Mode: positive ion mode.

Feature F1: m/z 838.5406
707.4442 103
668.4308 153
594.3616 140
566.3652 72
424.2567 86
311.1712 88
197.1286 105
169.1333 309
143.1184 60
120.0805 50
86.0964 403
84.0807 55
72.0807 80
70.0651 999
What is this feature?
By mass alone: 169.1333 C9H17N2O+, 120.0805 C8H10N+, 86.0964 C5H12N+, 84.0807 C5H10N+, 72.0807 C4H10N+, 70.0651 C4H8N+. Commonly read as 86.0964 (leucine or isoleucine immonium), 70.0651 (proline immonium), though other structures fit. Retention 5.0 min.

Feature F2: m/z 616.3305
485.2337 165 C20H33N6O8+ (C6H13NO2 lost)
372.1509 454 C14H22N5O7+
301.1140 416 C11H17N4O6+
244.0924 571 C9H14N3O5+
227.0661 236 C9H11N2O5+
226.0821 137 C9H12N3O4+
216.0980 119 C8H14N3O4+
209.0557 184 C9H9N2O4+
102.0549 266 C4H8NO2+
87.0550 306 C3H7N2O+
86.0963 999 C5H12N+
84.0807 134 C5H10N+
84.0442 205 C4H6NO+
70.0651 289 C4H8N+
Identity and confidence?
Ion C26H46N7O10+, likely [M+H]+ of C26H45N7O10; structure open. This scan alone may not settle the call. (p = 0.71). Retention 4.1 min.

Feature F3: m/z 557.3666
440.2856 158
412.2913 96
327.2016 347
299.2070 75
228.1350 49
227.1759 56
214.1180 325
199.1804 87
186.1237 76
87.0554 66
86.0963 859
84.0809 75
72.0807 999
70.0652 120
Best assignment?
By mass alone: 87.0554 C3H7N2O+, 86.0963 C5H12N+, 84.0809 C5H10N+, 72.0807 C4H10N+, 70.0652 C4H8N+. Commonly read as 86.0963 (leucine or isoleucine immonium), though other structures fit. Retention 4.5 min.

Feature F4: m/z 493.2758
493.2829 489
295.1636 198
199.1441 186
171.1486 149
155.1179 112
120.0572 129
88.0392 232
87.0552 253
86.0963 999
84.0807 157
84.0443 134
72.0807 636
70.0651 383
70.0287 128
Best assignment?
By mass alone: 155.1179 C8H15N2O+, 88.0392 C3H6NO2+, 87.0552 C3H7N2O+, 86.0963 C5H12N+, 84.0807 C5H10N+, 84.0443 C4H6NO+, 72.0807 C4H10N+, 70.0651 C4H8N+, 70.0287 C3H4NO+. Commonly read as 84.0807 (lysine or pipecolate immonium), 70.0651 (proline immonium), though other structures fit. Ranked ion formulas (unconfirmed): C23H37N6O6+ (score 0.14, explains 97%). Retention 4.1 min.

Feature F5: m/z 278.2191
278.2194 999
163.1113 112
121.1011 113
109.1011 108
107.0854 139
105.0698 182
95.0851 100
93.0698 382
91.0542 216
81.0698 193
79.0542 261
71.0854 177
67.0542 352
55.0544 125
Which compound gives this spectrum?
Tentative composition C18H29O2+. What was isolated is the M+1 isotope of that ion. (p = 0.58). Retention 6.4 min.

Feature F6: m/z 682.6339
664.6240 999 C42H82NO4+ (H2O lost)
646.6214 114
298.2745 116 C18H36NO2+
280.2633 216 C18H34NO+
262.2530 281 C18H32N+
95.0855 72 C7H11+
94.0652 72 C6H8N+
91.0542 69 C7H7+
81.0701 110 C6H9+
79.0542 78 C6H7+
69.0700 91 C5H9+
67.0542 102 C5H7+
60.0446 588 C2H6NO+
57.0701 73 C4H9+
What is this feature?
Ion C42H84NO5+, likely [M+H]+ of C42H83NO5; structure open. (p = 0.94). Retention 8.6 min.

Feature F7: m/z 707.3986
489.2705 130
477.1975 195 C22H29N4O8+
342.2024 114 C16H28N3O5+
330.1285 274
231.0612 130 C8H11N2O6+
229.1180 91 C10H17N2O4+
219.1495 82 C13H19N2O+
203.0668 97
185.0556 157 C7H9N2O4+
120.0807 623 C8H10N+
88.0392 79 C3H6NO2+
86.0963 999 C5H12N+
72.0807 970 C4H10N+
55.0544 88 C4H7+
Annotation?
Ion C34H55N6O10+, likely [M+H]+ of C34H54N6O10; structure open. (p = 0.89). Retention 4.7 min.

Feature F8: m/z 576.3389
576.3397 210 C29H46N5O7+ (precursor)
459.2609 102 C24H35N4O5+ (C5H11NO2 lost)
431.2629 53
312.1908 128 C15H26N3O4+
265.1538 66 C14H21N2O3+
229.1546 57 C11H21N2O3+
199.1071 147 C9H15N2O3+
183.1492 98 C10H19N2O+
171.1125 166 C8H15N2O2+
120.0809 308 C8H10N+
86.0964 524 C5H12N+
74.0601 86 C3H8NO+
72.0806 56 C4H10N+
70.0651 999 C4H8N+
Which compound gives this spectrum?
Ion C29H46N5O7+, likely [M+H]+ of C29H45N5O7; structure open. (p = 0.83). Retention 4.5 min.

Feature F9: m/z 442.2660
327.2007 221
230.1133 382 C9H16N3O4+
213.1596 174 C11H21N2O2+
213.0862 141 C9H13N2O4+
212.1024 130 C9H14N3O3+
196.0603 286 C9H10NO4+
195.0765 224 C9H11N2O3+
185.1644 225 C10H21N2O+
171.0760 147 C7H11N2O3+
116.0705 241 C5H10NO2+
86.0964 999 C5H12N+
84.0807 167 C5H10N+
72.0808 460 C4H10N+
70.0651 687 C4H8N+
Identity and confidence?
Tentative composition C20H36N5O6+. This ion alone may not settle the call. (p = 0.58). Retention 3.4 min.

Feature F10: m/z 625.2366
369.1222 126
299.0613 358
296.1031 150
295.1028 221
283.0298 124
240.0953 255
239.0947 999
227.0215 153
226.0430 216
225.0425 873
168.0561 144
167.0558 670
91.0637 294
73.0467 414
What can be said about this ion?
Reads as siloxane background ion. (p = 0.95). Retention 5.5 min.

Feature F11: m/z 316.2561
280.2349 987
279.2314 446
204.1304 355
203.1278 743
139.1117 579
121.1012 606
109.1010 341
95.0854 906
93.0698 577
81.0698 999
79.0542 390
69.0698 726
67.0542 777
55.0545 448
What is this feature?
[M+H]+ of C18H34O4, probably Dibutyl sebacate, CCCCOC(=O)CCCCCCCCC(=O)OCCCC. Likely class: Fatty Acyls. What was isolated is the M+1 isotope of that ion. (p = 0.79). Retention 5.5 min.

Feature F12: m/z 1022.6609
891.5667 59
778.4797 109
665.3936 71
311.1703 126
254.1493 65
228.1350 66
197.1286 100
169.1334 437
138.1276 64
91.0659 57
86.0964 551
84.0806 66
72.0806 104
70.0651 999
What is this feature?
By mass alone: 169.1334 C9H17N2O+, 138.1276 C9H16N+, 86.0964 C5H12N+, 84.0806 C5H10N+, 72.0806 C4H10N+, 70.0651 C4H8N+. Commonly read as 86.0964 (leucine or isoleucine immonium), 70.0651 (proline immonium), though other structures fit. Retention 5.3 min.

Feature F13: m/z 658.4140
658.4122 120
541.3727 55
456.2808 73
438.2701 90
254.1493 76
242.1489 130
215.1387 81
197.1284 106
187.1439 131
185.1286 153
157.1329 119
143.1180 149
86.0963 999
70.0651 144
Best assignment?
By mass alone: 143.1180 C7H15N2O+, 86.0963 C5H12N+, 70.0651 C4H8N+. Commonly read as 86.0963 (leucine or isoleucine immonium), though other structures fit. Retention 4.4 min.

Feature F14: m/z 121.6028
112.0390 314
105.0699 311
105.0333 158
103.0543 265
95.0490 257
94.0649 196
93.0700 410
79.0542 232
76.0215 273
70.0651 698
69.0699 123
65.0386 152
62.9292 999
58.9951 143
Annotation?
No confident match or formula. Retention 1.1 min.

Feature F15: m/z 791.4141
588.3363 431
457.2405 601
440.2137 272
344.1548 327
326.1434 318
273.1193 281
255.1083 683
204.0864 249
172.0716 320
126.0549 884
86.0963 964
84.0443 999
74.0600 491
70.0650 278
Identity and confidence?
Precursor loses C8H13NO5 to 588.3363. By mass alone: 172.0716 C6H10N3O3+, 126.0549 C6H8NO2+, 86.0963 C5H12N+, 84.0443 C4H6NO+, 74.0600 C3H8NO+, 70.0650 C4H8N+. Commonly read as 86.0963 (leucine or isoleucine immonium), 84.0443 (glutamate or glutamine fragment), 70.0650 (proline immonium), though other structures fit. Retention 4.0 min.

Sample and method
Organism: Mus musculus
Mass spectrometer: Q Exactive
Preparation in this study: Tissue and feces homogenized in PBS, extracted with cold 70% methanol, diluted 1:1 with internal standard; C18 UPLC (12 min gradient), Q Exactive positive mode data-dependent MS/MS.
Run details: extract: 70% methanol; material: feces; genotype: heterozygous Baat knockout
Data set: BAAT knockout mouse metabolome
